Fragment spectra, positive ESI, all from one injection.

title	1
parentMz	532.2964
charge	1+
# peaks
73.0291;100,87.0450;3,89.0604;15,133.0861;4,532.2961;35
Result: Best ion formula, uncertain: C22H46NO13+. This spectrum alone may not be enough to confirm it. Retention 329 s.
Annotated peaks: 73.0291: C3H5O2+; 89.0604: C4H9O2+; 133.0861: C6H13O3+; 532.2961: precursor
Possible structures for C22H42O13 [M+NH4]+ (probability): O=C(O)CCC(=O)OCCOCCOCCOCCOCCOCCOCCOCCOCCO (in silico): 8%; O=C(O)CCOCCOCCOCCOCCOCCOCCOCCOCCOCCC(=O)O: 6%; none of these: 86%

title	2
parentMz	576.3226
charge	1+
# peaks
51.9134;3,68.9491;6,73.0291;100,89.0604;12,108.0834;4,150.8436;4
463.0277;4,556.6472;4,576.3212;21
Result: [M+NH4]+ of C24H46O14; best candidate, uncertain: O=C(O)CCOCCOCCOCCOCCOCCOCCOCCOCCOCCOCCC(=O)O. Retention 331 s.
Annotated peaks: 73.0291: C3H5O2+; 89.0604: C4H9O2+; 576.3212: precursor
Possible structures for C24H46O14 [M+NH4]+ (probability): O=C(O)CCOCCOCCOCCOCCOCCOCCOCCOCCOCCOCCC(=O)O: 63%; none of these: 37%

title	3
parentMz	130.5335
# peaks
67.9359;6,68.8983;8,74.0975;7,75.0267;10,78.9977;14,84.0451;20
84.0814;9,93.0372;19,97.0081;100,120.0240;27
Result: Unknown. Retention 336 s.

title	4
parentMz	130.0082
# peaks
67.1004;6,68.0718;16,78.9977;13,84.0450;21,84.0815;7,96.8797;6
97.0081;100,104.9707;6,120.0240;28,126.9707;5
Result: Likely aluminium adduct ion: AlC3H5NO3+. Retention 337 s.

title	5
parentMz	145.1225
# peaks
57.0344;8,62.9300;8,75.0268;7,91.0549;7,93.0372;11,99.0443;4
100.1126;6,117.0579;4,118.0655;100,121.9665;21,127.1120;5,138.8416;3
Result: Best ion formula, uncertain: C8H17O2+. Much of the strong signal is not assigned to this ion. Retention 339 s.

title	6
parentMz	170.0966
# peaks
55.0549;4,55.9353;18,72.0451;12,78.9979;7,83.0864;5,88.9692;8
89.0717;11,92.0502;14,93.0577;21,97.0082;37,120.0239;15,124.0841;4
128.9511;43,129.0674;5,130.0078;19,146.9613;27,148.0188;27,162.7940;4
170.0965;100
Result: Best ion formula, uncertain: C12H12N+. Retention 352 s.

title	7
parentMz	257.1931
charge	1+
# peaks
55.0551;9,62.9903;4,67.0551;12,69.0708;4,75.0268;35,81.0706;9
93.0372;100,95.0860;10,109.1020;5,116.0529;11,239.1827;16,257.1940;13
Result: Likely aluminium adduct ion: AlC13H28NO2+. Retention 359 s.

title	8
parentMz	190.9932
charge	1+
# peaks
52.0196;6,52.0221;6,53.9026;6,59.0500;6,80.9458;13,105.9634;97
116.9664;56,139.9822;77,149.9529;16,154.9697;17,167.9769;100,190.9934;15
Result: Reads as inorganic or metal-containing ion. Retention 362 s.

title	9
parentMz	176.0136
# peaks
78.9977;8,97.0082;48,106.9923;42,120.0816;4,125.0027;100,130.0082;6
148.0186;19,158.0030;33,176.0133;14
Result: Mass differences fit H2O to 158.0030, CO to 148.0186. Retention 369 s.

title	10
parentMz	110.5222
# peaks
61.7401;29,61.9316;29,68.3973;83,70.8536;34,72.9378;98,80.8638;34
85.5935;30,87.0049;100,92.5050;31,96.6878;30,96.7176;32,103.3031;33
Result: Reads as inorganic or metal-containing ion. This scan alone may not settle the call. Retention 370 s.

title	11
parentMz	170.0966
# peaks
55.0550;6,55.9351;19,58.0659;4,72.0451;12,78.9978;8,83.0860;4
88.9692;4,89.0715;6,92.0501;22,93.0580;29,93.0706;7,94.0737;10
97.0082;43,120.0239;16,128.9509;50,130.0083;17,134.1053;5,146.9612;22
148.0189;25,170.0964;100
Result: Best ion formula, uncertain: C12H12N+. Retention 377 s.

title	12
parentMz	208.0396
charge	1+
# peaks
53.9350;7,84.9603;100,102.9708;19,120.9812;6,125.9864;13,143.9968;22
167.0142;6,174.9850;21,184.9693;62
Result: Likely calcium adduct ion: CaC7H10N3O2+. Retention 395 s.

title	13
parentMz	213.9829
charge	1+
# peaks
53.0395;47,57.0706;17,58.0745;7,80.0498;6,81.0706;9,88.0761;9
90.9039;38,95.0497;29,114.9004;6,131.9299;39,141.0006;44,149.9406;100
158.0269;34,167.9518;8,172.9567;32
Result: Not annotated. Retention 402 s.

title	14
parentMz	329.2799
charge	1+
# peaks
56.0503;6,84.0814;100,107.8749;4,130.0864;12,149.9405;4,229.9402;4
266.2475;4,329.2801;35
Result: [M+H]+ of C18H36N2O3; a weak lead is Lauroyl Lysine, CCCCCCCCCCCC(=O)NCCCCC(N)C(=O)O or something close to it. Likely class: Carboxylic acids and derivatives. Retention 414 s.
Annotated peaks: 56.0503: C3H6N+; 84.0814: C5H10N+; 130.0864: C6H12NO2+; 329.2801: precursor
Possible structures for C18H36N2O3 [M+H]+ (probability): Lauroyl Lysine, CCCCCCCCCCCC(=O)NCCCCC(N)C(=O)O: 63%; Lys-C12:0, CCCCCCCCCCCC(=O)NC(CCCCN)C(=O)O: 10%; none of these: 27%

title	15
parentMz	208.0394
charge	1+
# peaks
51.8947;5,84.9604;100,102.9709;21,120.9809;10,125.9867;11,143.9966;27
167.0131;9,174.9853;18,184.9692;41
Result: Likely calcium adduct ion: CaC7H10N3O2+. Retention 417 s.

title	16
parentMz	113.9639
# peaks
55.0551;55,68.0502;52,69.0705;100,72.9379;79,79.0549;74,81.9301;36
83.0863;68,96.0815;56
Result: Likely iron adduct ion: FeC2H4NO+. This scan alone may not settle the call. Retention 423 s.

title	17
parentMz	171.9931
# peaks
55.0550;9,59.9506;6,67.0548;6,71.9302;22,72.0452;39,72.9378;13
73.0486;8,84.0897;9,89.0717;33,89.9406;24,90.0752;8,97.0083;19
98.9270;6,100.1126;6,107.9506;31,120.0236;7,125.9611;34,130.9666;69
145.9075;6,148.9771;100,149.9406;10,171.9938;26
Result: Reads as inorganic or metal-containing ion. Retention 431 s.

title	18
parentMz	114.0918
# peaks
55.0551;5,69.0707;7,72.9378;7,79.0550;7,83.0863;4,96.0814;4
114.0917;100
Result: [M+H]+ of C6H11NO; best candidate, uncertain: Caprolactam, OC1=NCCCCC1. Retention 432 s.
Annotated peaks: 55.0551: C4H7+ (C2H5NO lost); 69.0707: C5H9+ (CH3NO lost); 79.0550: C6H7+ (H2O + NH3 lost); 96.0814: C6H10N+ (H2O lost); 114.0917: precursor
Possible structures (probability): Caprolactam, OC1=NCCCCC1 as [M+H]+: 68%; Aminocaproic acid, NCCCCCC(=O)O as [M+H-H2O]+: 4%; none of these: 28%

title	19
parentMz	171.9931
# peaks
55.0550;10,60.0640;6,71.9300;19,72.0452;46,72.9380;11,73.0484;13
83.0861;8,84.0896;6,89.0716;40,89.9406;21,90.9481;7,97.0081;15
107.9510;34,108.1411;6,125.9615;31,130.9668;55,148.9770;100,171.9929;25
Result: Reads as inorganic or metal-containing ion. Retention 451 s.

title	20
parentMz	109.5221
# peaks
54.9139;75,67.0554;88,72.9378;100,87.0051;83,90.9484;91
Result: Reads as inorganic or metal-containing ion. Retention 458 s.

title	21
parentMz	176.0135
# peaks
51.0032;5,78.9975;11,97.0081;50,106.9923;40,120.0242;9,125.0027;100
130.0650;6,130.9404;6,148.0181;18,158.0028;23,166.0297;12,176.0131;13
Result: Mass differences fit H2O to 158.0028, CO to 148.0181. Retention 459 s.

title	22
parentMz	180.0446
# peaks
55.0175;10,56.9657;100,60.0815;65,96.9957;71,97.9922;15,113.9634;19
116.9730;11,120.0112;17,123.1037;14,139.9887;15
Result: Not annotated. Retention 469 s.

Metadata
Acquired on: Q Exactive
Preparation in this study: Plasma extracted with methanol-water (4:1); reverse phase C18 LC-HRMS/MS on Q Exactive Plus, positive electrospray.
Run type: pooled QC
Method: C18 positive, Q Exactive Plus
Title: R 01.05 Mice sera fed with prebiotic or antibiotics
